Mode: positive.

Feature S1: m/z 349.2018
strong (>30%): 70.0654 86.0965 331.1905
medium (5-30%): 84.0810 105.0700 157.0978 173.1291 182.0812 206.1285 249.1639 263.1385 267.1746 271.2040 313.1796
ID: Reads as calcium adduct ion (CaC15H32N3O2Na+). Confidence 0.52. It comes off at 2.2 min.

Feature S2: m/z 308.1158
strong (>30%): 84.0809 [C5H10N+] 86.0965 [C5H12N+] 119.0856 [C9H11+] 126.0220 [C2H8NO3S+] 137.0962 [C9H13O+] 165.0911 [C10H13O2+]
medium (5-30%): 70.0654 [C4H8N+] 72.0811 [C4H10N+] 91.0544 [C7H7+] 120.0808 [C8H10N+] 130.0858 [C6H12NO2+] 147.0802 [C10H11O+] 178.1592 290.1057 [C12H20NO5S+ loss of H2O]
ID: Likely formula C12H21NO6S ([M+H]+, ion C12H22NO6S+). Confidence 0.85. It comes off at 2.5 min.

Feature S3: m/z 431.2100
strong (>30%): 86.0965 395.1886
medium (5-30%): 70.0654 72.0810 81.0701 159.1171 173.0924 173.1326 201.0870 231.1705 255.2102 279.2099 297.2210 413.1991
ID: Losses from the precursor: H2O to 413.1991, 2 H2O to 395.1886. Small ions: 173.1326 C13H17+, 159.1171 C12H15+, 86.0965 C5H12N+, 81.0701 C6H9+, 72.0810 C4H10N+, 70.0654 C4H8N+. Often a marker: 86.0965 (leucine or isoleucine immonium), 70.0654 (proline immonium); isomers are possible. It comes off at 2.4 min.

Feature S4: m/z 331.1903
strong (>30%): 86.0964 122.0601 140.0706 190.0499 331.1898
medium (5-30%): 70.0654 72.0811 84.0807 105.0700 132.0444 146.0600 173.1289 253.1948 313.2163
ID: Small ions: 105.0700 C8H9+, 86.0964 C5H12N+, 84.0807 C5H10N+, 72.0811 C4H10N+, 70.0654 C4H8N+. Often a marker: 86.0964 (leucine or isoleucine immonium), 84.0807 (lysine or pipecolate immonium), 70.0654 (proline immonium); isomers are possible. It comes off at 2.2 min.

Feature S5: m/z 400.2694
strong (>30%): 86.0965 329.2108 [C21H29O3+ loss of H9NO3] 347.2221 [C21H31O4+ loss of 2 H2O + NH3]
medium (5-30%): 70.0654 72.0810 84.0809 120.0808 136.0759 159.1167 [C12H15+] 197.1297 265.1950 [C20H25+] 283.2061 [C20H27O+] 311.1998 [C21H27O2+ loss of H11NO4] 348.2258
ID: Best ion formula, uncertain: C21H38NO6+. Class: Steroids and steroid derivatives. Confidence 0.77. It comes off at 2.2 min.

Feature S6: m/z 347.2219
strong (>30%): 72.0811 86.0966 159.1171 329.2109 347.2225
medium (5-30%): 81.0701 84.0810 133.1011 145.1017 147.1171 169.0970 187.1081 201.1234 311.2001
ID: Losses from the precursor: H2O to 329.2109, 2 H2O to 311.2001. Small ions: 159.1171 C12H15+, 147.1171 C11H15+, 145.1017 C11H13+, 133.1011 C10H13+, 86.0966 C5H12N+, 84.0810 C5H10N+, 81.0701 C6H9+, 72.0811 C4H10N+. Often a marker: 86.0966 (leucine or isoleucine immonium), 84.0810 (lysine or pipecolate immonium); isomers are possible. It comes off at 2.2 min.

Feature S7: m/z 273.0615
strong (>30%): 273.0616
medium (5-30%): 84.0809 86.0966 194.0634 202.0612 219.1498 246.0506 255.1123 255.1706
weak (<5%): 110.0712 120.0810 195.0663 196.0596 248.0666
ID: Losses from the precursor: HCN to 246.0506. It comes off at 2.4 min.

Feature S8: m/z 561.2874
strong (>30%): 86.0965 [C5H12N+] 228.1344 [C10H18N3O3+]
medium (5-30%): 70.0655 [C4H8N+] 72.0811 [C4H10N+] 84.0443 [C4H6NO+] 84.0810 [C5H10N+] 126.0555 [C6H8NO2+] 136.0762 [C8H10NO+] 137.9150 162.1820 173.1289 [C8H17N2O2+] 183.1122 [C9H15N2O2+] 200.1401 [C9H18N3O2+] 201.1224
ID: Best ion formula, uncertain: C23H41N6O10+. A better scan would help confirm this. Confidence 0.76. It comes off at 2.2 min.
